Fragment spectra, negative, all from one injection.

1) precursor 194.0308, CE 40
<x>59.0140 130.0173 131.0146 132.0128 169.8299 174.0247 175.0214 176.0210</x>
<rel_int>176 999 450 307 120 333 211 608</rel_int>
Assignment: Precursor loses H2O to 176.0210, HF to 174.0247. Retention time: 15.0 min.

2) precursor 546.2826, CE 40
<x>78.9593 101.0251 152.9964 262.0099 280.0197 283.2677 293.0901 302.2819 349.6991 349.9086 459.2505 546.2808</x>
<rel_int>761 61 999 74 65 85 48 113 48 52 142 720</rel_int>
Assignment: Likely the lipid LPS 18:0 (C24H48NO9P, [M+Na-2H]-). This ion alone may not settle the call. Retention time: 15.1 min.
Annotated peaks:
- 78.9593 = O3P-
- 101.0251 = C4H5O3-
- 262.0099 = C6H10NNaO7P-
- 459.2505 = C21H41NaO7P- (C3H5NO2 lost)
- 546.2808 = C24H46NNaO9P- precursor

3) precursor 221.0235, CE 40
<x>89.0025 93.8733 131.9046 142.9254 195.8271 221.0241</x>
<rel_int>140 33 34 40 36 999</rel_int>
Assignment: Reads as inorganic or metal-containing ion. Retention time: 15.1 min.

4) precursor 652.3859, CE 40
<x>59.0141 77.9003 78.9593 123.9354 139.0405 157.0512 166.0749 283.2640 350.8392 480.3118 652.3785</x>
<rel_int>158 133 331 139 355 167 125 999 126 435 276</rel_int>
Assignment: Tentative composition C31H59NO11P-. Retention time: 15.1 min.

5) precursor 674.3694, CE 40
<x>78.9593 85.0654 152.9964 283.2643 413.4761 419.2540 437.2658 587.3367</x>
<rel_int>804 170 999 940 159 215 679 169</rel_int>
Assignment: A weak lead: PE 26:1;O3, C31H60NO11P, [M+Na-2H]-. This ion alone may not settle the call. Retention time: 15.2 min.
Annotated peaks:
- 78.9593 = O3P-
- 85.0654 = C5H9O-
- 283.2643 = C18H35O2-
- 437.2658 = C19H43NaO7P-

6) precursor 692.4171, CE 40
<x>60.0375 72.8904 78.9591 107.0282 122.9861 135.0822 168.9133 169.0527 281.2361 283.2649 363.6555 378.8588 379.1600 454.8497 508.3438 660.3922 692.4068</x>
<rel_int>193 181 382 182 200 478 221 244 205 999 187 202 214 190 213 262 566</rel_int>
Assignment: Precursor loses CH4O to 660.3922. Retention time: 15.2 min.

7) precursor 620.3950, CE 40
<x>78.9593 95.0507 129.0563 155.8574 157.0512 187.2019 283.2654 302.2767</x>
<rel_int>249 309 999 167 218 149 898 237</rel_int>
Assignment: Likely the lipid PC 23:1;O (C31H60NO9P, [M-H]-). Retention time: 15.2 min.
Annotated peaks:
- 78.9593 = O3P-
- 95.0507 = C6H7O-
- 129.0563 = C6H9O3-
- 157.0512 = C7H9O4-
- 283.2654 = C18H35O2-

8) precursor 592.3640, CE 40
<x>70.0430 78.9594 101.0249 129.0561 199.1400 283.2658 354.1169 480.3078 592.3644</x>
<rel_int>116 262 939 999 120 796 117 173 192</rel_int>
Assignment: A weak lead: PE 24:1;O, C29H56NO9P, [M-H]-. Retention time: 15.2 min.
Annotated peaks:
- 78.9594 = O3P-
- 101.0249 = C4H5O3-
- 129.0561 = C6H9O3-
- 283.2658 = C18H35O2-
- 592.3644 = C29H55NO9P- precursor

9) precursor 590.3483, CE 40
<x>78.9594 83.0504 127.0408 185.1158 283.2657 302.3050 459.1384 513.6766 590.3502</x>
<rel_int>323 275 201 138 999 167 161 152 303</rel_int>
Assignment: Not annotated. Retention time: 15.3 min.

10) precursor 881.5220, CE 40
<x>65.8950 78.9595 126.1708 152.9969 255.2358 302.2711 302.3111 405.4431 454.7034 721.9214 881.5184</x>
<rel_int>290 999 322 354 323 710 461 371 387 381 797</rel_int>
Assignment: Tentative composition C47H78O13P-. Retention time: 15.3 min.

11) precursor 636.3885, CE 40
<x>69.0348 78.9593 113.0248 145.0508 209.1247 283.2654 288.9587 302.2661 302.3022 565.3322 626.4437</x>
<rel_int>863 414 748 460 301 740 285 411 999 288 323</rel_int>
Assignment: The ion is C31H59NO10P-. This scan alone may not settle the call. Retention time: 15.3 min.
Annotated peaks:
- 69.0348 = C4H5O-
- 78.9593 = O3P-
- 113.0248 = C5H5O3-
- 145.0508 = C6H9O4-
- 283.2654 = C18H35O2-
- 565.3322 = C31H50O7P- (H9NO3 lost)

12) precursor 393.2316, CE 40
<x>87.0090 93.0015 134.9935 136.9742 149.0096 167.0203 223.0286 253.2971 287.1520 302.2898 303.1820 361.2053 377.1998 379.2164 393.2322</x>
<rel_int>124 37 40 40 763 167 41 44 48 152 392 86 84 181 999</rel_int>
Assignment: Precursor loses CH4O to 361.2053. Retention time: 15.3 min.

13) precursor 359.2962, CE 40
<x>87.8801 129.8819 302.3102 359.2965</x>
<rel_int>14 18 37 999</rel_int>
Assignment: Tentative composition C24H39O2-. Retention time: 15.4 min.

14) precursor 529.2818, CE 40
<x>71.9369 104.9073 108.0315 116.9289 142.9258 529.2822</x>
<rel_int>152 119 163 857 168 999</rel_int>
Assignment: Tentative composition C30H41O8-. Much of the strong signal is not assigned to this ion. Retention time: 15.5 min.

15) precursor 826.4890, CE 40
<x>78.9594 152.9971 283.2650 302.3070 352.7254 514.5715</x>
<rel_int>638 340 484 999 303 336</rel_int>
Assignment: Tentative composition C43H73NO12P-. Retention time: 15.7 min.
Annotated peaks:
- 78.9594 = O3P-
- 152.9971 = C3H6O5P-
- 283.2650 = C18H35O2-
- 302.3070 = C18H40NO2-

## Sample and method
Organism: Mus musculus
Instrument: Thermo Q Exactive HF hybrid Orbitrap
Genotype: FMR1 knockout
Material: anterior cingulate cortex
Sample: treatment: KO; chromatography: Reversed phase; Thermo Hypersil GOLD aQ (100 x 2.1mm,1.9um)
Dataset: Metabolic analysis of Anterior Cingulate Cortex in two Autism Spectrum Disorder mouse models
